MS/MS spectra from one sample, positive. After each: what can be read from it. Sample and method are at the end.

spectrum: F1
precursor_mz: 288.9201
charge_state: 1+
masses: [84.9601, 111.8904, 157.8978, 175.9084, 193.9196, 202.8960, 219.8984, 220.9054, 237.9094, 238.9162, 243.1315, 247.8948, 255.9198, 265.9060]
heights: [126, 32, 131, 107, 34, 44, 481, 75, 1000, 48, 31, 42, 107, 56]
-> Reads as inorganic or metal-containing ion. Estimated probability 0.80. Eluted at 41 s. Energy setting: 30.

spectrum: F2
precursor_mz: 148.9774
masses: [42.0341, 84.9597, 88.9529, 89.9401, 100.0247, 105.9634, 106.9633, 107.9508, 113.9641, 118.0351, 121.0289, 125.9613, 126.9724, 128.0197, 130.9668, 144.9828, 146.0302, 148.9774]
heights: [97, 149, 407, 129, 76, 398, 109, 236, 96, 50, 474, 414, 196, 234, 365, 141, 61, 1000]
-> Reads as inorganic or metal-containing ion. Estimated probability 0.65. Eluted at 41 s. Energy setting: 30.

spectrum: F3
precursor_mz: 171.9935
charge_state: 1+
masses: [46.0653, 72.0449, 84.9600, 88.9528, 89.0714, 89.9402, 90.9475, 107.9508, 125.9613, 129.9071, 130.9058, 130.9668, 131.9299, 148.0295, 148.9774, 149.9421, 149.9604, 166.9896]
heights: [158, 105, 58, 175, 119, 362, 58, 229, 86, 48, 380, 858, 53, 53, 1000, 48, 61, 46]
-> Reads as inorganic or metal-containing ion. Estimated probability 0.80. Eluted at 41 s. Energy setting: 30.

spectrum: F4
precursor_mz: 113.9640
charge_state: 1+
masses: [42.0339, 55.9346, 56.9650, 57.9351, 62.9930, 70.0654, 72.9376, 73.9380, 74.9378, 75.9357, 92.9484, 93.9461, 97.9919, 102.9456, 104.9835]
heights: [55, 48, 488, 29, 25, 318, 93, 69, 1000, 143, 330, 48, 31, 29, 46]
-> Reads as inorganic or metal-containing ion. Estimated probability 0.80. Eluted at 42 s. Energy setting: 30.

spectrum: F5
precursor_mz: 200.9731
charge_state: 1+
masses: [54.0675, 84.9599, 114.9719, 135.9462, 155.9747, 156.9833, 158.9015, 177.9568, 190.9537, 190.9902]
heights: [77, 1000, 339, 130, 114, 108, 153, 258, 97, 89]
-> Reads as inorganic or metal-containing ion. Estimated probability 0.65. Eluted at 42 s. Energy setting: 30.

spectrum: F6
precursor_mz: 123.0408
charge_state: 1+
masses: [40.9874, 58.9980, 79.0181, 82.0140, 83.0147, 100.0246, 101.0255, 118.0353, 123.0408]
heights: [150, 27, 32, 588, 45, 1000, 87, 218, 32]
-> Probably not a sample metabolite as such: magnesium adduct ion, MgC4H7N2O+. Estimated probability 0.89. Eluted at 42 s. Energy setting: 30.

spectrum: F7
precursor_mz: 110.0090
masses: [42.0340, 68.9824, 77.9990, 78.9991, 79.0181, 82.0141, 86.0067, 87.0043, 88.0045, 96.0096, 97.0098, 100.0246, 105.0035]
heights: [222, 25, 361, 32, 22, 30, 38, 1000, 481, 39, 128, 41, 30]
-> Probably not a sample metabolite as such: magnesium adduct ion, MgC3H4NO2+. Estimated probability 0.94. Eluted at 42 s. Energy setting: 30.

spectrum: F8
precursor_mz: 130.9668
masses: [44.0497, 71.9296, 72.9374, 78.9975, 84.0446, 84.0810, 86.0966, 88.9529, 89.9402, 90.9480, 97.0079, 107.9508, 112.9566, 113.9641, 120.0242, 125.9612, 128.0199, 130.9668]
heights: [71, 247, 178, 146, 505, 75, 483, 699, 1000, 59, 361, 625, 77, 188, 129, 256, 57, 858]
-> Probably not a sample metabolite as such: iron adduct ion, FeC2H5NO2+. Estimated probability 0.97. Eluted at 42 s. Energy setting: 30.

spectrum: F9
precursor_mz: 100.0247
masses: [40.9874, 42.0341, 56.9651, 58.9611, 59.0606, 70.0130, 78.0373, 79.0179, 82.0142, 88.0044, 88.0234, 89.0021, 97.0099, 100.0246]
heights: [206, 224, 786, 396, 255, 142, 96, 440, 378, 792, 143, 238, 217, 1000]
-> Mass differences fit H2O to 82.0142. Formula: undetermined. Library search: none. The spectrum may be mixed. Eluted at 42 s. Energy setting: 30.

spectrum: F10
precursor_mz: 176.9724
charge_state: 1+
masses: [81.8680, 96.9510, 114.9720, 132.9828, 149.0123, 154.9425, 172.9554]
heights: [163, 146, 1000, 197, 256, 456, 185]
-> Reads as inorganic or metal-containing ion. Estimated probability 0.65. Eluted at 43 s. Energy setting: 30.

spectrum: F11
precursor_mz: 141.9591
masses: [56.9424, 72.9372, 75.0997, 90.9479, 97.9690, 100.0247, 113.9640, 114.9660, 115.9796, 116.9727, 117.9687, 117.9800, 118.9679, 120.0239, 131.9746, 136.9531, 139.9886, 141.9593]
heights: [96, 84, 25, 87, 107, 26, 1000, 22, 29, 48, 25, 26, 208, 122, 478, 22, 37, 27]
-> Reads as inorganic or metal-containing ion. Estimated probability 0.80. Eluted at 43 s. Energy setting: 30.

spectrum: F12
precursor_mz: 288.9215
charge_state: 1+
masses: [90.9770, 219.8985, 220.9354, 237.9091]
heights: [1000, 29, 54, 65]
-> Reads as inorganic or metal-containing ion. Estimated probability 0.65. Eluted at 43 s. Energy setting: 30.

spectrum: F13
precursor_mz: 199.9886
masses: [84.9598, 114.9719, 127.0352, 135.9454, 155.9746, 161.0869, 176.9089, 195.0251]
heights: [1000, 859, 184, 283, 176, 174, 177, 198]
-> Reads as inorganic or metal-containing ion. Estimated probability 0.80. Eluted at 43 s. Energy setting: 30.

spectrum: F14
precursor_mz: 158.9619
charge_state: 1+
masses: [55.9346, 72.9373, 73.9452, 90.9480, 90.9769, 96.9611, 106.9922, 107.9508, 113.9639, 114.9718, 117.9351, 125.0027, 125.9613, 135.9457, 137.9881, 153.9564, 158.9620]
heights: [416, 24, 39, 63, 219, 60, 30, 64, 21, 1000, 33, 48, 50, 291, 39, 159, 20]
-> Reads as inorganic or metal-containing ion. Estimated probability 0.80. Eluted at 44 s. Energy setting: 30.

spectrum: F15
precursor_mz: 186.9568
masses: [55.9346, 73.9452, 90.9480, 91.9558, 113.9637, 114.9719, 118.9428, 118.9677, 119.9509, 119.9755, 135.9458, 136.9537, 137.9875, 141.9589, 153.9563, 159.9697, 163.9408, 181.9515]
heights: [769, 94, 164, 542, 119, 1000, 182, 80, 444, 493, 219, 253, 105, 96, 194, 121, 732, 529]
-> Reads as inorganic or metal-containing ion. Estimated probability 0.80. Eluted at 44 s. Energy setting: 30.

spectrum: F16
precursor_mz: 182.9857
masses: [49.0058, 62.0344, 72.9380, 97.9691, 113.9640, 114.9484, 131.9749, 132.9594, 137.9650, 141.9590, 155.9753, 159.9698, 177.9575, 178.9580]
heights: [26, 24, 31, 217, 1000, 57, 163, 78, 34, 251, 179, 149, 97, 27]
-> Reads as inorganic or metal-containing ion. Estimated probability 0.80. Eluted at 45 s. Energy setting: 30.

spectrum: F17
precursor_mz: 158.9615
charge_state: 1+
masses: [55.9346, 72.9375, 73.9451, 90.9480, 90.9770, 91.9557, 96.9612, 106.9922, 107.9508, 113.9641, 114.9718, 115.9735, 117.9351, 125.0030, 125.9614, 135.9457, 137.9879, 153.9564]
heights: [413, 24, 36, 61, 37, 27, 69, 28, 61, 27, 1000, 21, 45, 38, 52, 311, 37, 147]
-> Reads as inorganic or metal-containing ion. Estimated probability 0.80. Eluted at 45 s. Energy setting: 30.

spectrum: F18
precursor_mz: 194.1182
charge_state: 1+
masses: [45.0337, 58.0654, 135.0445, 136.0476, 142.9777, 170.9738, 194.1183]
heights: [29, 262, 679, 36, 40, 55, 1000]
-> Mass differences fit C3H9N to 135.0445. Fragment formulas: 135.0445 C8H7O2+, 58.0654 C3H8N+, 45.0337 C2H5O+. Tentatively (4-carboxyphenyl)methyl-trimethylazanium, C[N+](C)(C)Cc1ccc(C(=O)O)cc1 (C11H16NO2, [M]+). Estimated probability 0.57. Eluted at 45 s. Energy setting: 30.
Candidates for C11H16NO2 [M]+, with the chance of each: (4-carboxyphenyl)methyl-trimethylazanium, C[N+](C)(C)Cc1ccc(C(=O)O)cc1 (57%); (3-carboxyphenyl)methyl-trimethylazanium, C[N+](C)(C)Cc1cccc(C(=O)O)c1 (6%); none of these (37%)

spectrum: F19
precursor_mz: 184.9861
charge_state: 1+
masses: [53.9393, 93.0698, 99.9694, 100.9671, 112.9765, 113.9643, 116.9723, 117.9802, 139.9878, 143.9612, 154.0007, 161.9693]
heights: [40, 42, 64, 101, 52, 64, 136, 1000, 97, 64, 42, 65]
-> Reads as inorganic or metal-containing ion. Estimated probability 0.80. The spectrum may be mixed. Eluted at 45 s. Energy setting: 30.

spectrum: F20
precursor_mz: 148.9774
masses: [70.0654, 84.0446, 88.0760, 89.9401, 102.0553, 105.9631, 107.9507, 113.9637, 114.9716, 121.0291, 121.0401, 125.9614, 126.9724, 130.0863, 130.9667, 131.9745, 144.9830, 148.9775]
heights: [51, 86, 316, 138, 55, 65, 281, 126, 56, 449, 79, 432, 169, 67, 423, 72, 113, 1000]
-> Reads as inorganic or metal-containing ion. A better scan would help confirm this. Estimated probability 0.78. Eluted at 45 s. Energy setting: 30.

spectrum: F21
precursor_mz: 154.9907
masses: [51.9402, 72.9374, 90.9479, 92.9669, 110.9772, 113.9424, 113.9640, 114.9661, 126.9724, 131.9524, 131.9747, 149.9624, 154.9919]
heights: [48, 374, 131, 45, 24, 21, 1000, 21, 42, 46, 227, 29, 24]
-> Reads as inorganic or metal-containing ion. Estimated probability 0.80. Eluted at 46 s. Energy setting: 30.

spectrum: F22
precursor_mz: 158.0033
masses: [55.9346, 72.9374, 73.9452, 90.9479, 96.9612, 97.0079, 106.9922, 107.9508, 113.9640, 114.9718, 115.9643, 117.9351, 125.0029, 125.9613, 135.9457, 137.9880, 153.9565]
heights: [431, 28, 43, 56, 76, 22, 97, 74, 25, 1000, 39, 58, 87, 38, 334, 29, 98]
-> Reads as inorganic or metal-containing ion. Estimated probability 0.80. Eluted at 46 s. Energy setting: 30.

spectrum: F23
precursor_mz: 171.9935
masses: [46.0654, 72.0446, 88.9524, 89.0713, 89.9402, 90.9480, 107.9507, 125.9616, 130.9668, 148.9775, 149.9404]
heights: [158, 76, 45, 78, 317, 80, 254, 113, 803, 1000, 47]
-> Reads as inorganic or metal-containing ion. Estimated probability 0.80. Eluted at 46 s. Energy setting: 30.

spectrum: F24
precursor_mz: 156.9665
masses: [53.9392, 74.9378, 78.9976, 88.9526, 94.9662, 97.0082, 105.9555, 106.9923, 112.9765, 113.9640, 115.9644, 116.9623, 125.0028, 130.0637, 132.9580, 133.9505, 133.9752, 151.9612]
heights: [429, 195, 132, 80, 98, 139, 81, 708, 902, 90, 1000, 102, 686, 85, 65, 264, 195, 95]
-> Reads as inorganic or metal-containing ion. Estimated probability 0.80. Eluted at 46 s. Energy setting: 30.

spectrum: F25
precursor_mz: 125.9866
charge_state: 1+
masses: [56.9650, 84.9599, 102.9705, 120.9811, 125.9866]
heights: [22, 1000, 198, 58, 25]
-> Probably not a sample metabolite as such: calcium adduct ion, CaC3H4NO2+. Estimated probability 0.65. Eluted at 46 s. Energy setting: 30.

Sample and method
Source: Chryseobacterium timonianum
Acquired on: Thermo Orbitrap Exploris 120
Sample: treatment: psychrophilic isolate inoculated, 6.5 C for 10 days; material: sterilized milk culture; group: psychrophile; strain: isolate C5; method: positive ion mode; chromatography: Reversed phase; ACQUITY UPLC HSS T3 (150 x 2.1mm,1.8um)
Data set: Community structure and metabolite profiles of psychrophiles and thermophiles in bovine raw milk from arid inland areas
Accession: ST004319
